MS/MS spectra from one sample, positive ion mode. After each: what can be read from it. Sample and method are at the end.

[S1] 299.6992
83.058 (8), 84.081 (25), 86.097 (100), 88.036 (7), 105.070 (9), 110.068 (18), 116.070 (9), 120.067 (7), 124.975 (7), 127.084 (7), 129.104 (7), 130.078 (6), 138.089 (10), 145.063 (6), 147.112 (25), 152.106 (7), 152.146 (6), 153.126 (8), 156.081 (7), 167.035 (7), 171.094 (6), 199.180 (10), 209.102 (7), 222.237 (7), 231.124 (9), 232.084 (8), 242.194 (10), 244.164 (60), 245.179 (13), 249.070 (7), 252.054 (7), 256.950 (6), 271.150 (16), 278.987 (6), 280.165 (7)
Fragments with one fitting formula: 86.097 C5H12N+, 84.081 C5H10N+. No confident formula. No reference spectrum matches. RT 1.1 min.

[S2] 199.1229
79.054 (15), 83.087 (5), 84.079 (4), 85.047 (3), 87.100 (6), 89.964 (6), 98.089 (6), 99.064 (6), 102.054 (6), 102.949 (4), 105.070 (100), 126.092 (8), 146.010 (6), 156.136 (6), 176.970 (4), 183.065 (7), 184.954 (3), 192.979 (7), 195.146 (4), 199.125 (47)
Likely formula C13H14N2 ([M+H]+, ion C13H15N2+). RT 1.1 min.
Possible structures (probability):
1-[(3-methylphenyl)methyl]pyridin-4-imine, Cc1cccc(Cn2ccc(=N)cc2)c1 as [M+H]+ (26%)
1-[(3-methylphenyl)methyl]pyridin-1-ium-2-amine, Cc1cccc(C[n+]2ccccc2N)c1 as [M]+ (19%)
1-[(2-methylphenyl)methyl]pyridin-4-imine, Cc1ccccc1Cn1ccc(=N)cc1 as [M+H]+ (13%)
not listed (42%)
Peak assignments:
m/z 79.054 C6H7+
m/z 84.079 C5H10N+
m/z 105.070 C8H9+
m/z 199.125 C13H15N2+ precursor

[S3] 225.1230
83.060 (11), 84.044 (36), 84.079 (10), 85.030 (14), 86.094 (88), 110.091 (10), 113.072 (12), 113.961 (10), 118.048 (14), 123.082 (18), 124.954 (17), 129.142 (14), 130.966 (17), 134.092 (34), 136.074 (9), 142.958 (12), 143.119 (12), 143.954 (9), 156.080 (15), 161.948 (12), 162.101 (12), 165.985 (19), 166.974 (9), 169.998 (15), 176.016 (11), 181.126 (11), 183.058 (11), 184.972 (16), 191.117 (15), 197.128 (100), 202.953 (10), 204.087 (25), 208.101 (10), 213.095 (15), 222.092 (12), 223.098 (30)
Mass differences fit CO to 197.128. Fragments with one fitting formula: 123.082 C8H11O+, 118.048 C4H8NO3+, 113.072 C5H9N2O+, 85.030 C4H5O2+. No confident formula. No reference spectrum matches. RT 1.2 min.

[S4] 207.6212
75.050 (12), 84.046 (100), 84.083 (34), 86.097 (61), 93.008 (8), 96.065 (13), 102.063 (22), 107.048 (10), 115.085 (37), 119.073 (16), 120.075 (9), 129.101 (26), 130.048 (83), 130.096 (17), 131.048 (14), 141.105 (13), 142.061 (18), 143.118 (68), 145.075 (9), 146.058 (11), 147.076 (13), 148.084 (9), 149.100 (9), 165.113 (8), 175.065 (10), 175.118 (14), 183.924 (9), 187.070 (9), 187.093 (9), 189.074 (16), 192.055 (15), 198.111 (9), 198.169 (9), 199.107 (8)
No confident formula. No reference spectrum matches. RT 1.2 min.

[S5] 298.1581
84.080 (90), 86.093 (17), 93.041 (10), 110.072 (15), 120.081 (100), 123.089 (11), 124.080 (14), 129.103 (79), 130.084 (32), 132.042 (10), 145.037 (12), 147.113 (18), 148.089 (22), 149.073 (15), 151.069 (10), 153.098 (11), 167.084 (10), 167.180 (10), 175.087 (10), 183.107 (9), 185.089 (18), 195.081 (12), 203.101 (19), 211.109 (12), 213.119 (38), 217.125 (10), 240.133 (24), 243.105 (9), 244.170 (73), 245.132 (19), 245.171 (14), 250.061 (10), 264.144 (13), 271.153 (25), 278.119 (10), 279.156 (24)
Fragments with one fitting formula: 167.180 C12H23+, 129.103 C6H13N2O+, 84.080 C5H10N+. Candidate ion formulas, none certain: C14H24N3O2S+ (score 0.13, explains 57%). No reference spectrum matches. RT 1.2 min.

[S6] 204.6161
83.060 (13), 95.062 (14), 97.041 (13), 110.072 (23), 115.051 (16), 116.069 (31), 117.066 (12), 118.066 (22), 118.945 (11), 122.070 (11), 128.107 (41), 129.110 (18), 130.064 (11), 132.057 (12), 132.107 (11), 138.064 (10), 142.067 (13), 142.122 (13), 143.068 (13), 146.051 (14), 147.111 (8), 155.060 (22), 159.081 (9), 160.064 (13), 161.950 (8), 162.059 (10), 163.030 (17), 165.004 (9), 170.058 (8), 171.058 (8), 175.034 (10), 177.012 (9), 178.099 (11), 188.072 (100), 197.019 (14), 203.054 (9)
No confident formula. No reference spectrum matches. RT 1.2 min.

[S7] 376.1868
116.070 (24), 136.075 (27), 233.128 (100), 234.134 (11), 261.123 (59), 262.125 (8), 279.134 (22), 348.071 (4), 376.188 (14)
Likely Pro-Tyr-Pro, O=C(NC(Cc1ccc(O)cc1)C(=O)N1CCCC1C(=O)O)C1CCCN1 or a close isomer (C19H25N3O5, [M+H]+). RT 1.2 min.
Possible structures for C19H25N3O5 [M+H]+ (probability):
Pro-Tyr-Pro, O=C(NC(Cc1ccc(O)cc1)C(=O)N1CCCC1C(=O)O)C1CCCN1 (74%)
not listed (26%)
Peak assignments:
m/z 116.070 C5H10NO2+
m/z 136.075 C8H10NO+
m/z 233.128 C13H17N2O2+
m/z 261.123 C14H17N2O3+
m/z 279.134 C14H19N2O4+
m/z 376.188 C19H26N3O5+ precursor

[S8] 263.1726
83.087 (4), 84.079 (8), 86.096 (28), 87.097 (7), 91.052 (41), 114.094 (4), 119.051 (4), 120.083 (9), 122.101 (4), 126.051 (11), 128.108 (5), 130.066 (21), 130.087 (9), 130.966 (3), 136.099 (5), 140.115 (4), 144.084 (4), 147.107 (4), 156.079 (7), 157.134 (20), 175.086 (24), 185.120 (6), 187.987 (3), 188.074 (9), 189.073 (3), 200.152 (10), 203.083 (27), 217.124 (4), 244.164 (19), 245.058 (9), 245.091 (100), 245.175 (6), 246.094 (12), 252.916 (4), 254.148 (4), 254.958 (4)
Fragments with one fitting formula: 86.096 C5H12N+, 84.079 C5H10N+. No confident formula. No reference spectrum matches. RT 1.2 min.

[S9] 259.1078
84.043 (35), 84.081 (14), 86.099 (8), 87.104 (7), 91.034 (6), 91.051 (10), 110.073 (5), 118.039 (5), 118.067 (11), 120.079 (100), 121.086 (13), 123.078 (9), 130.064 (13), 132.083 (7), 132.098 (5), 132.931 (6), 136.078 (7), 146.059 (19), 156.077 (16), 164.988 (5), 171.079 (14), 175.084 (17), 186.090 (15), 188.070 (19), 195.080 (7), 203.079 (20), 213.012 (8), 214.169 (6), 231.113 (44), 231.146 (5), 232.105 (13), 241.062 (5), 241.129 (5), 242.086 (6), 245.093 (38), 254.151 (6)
Ion formula probably C14H15N2O3+. RT 1.2 min.
Peak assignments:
m/z 84.043 C4H6NO+
m/z 84.081 C5H10N+
m/z 91.051 C2H7N2O2+
m/z 120.079 C8H10N+
m/z 130.064 C9H8N+
m/z 146.059 C9H8NO+
m/z 171.079 C12H11O+
m/z 186.090 C12H12NO+
m/z 188.070 C11H10NO2+
m/z 231.113 C13H15N2O2+
m/z 245.093 C13H13N2O3+

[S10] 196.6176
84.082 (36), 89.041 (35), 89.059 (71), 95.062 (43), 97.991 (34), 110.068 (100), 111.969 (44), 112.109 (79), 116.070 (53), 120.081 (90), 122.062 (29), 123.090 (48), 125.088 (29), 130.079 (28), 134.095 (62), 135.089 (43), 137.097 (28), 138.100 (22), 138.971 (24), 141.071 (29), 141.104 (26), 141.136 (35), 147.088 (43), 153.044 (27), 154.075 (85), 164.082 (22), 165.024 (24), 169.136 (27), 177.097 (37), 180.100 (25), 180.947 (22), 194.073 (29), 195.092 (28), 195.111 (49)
No confident formula. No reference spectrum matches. RT 1.2 min.

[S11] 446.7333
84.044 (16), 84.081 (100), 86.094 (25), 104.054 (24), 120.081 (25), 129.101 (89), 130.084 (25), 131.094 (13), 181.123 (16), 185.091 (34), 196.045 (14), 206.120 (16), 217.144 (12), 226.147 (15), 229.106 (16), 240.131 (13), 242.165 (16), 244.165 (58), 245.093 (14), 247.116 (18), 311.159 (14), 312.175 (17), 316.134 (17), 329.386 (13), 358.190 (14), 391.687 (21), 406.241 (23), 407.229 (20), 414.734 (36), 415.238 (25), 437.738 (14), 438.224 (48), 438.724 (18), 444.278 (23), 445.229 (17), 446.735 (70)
Fragments with one fitting formula: 120.081 C8H10N+, 84.081 C5H10N+, 84.044 C4H6NO+. No confident formula. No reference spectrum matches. RT 1.3 min.

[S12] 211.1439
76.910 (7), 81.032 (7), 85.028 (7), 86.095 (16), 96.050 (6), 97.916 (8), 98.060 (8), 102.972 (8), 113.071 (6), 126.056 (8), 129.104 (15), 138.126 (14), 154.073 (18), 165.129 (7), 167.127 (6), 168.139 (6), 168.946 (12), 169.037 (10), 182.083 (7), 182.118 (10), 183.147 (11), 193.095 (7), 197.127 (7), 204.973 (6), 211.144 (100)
Likely formula C11H18N2O2 ([M+H]+, ion C11H19N2O2+). RT 1.3 min.
Possible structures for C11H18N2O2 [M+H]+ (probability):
Cyclo(proline-leucine), CC(C)CC1NC(=O)C2CCCN2C1=O (43%)
not listed (57%)
Peak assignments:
m/z 81.032 C5H5O+
m/z 85.028 C4H5O2+
m/z 86.095 C5H12N+
m/z 98.060 C5H8NO+
m/z 113.071 C5H9N2O+
m/z 126.056 C6H8NO2+
m/z 138.126 C9H16N+
m/z 168.139 C10H18NO+
m/z 182.118 C10H16NO2+
m/z 183.147 C10H19N2O+
m/z 197.127 C10H17N2O2+
m/z 211.144 C11H19N2O2+ precursor

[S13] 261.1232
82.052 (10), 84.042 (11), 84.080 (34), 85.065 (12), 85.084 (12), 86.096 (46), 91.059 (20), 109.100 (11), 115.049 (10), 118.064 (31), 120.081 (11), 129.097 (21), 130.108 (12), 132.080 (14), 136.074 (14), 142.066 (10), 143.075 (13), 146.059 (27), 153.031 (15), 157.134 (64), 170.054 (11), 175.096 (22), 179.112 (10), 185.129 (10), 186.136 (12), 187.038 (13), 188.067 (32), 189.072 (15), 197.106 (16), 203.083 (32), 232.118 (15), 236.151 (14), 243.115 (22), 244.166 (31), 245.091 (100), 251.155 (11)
Ion formula probably C14H17N2O3+. May be an in-source fragment. RT 1.3 min.

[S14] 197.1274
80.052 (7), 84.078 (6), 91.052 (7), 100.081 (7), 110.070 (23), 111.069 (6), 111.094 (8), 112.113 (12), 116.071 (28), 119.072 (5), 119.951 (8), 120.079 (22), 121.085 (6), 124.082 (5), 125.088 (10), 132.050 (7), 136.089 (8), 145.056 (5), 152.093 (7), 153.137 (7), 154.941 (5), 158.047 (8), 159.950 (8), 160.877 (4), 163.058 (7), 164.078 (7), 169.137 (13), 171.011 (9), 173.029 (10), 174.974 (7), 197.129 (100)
The ion is C10H17N2O2+. A better scan would help confirm this. RT 1.3 min.

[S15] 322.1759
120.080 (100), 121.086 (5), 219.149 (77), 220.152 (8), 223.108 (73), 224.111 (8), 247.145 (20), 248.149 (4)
Likely Val-Phe-Gly, CC(C)C(N)C(=O)NC(Cc1ccccc1)C(=O)NCC(=O)O or a close isomer (C16H23N3O4, [M+H]+). Class: Polypeptides. RT 1.3 min.
Possible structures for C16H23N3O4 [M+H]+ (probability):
Val-Phe-Gly, CC(C)C(N)C(=O)NC(Cc1ccccc1)C(=O)NCC(=O)O (79%)
not listed (21%)
Peak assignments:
m/z 120.080 C8H10N+
m/z 219.149 C13H19N2O+
m/z 223.108 C11H15N2O3+
m/z 247.145 C14H19N2O2+

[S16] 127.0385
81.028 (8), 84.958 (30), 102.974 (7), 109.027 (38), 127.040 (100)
The ion is C6H7O3+. RT 1.3 min.

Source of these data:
Source given for the study: Escherichia coli
Instrument: maXis 4G
Run details: extract: solid-phase extraction, methanol eluate; material: culture supernatant; medium: tryptic soy broth
Data set: AMG Bloom Attack
Tags: bacteria, cultures, bloom
Accession: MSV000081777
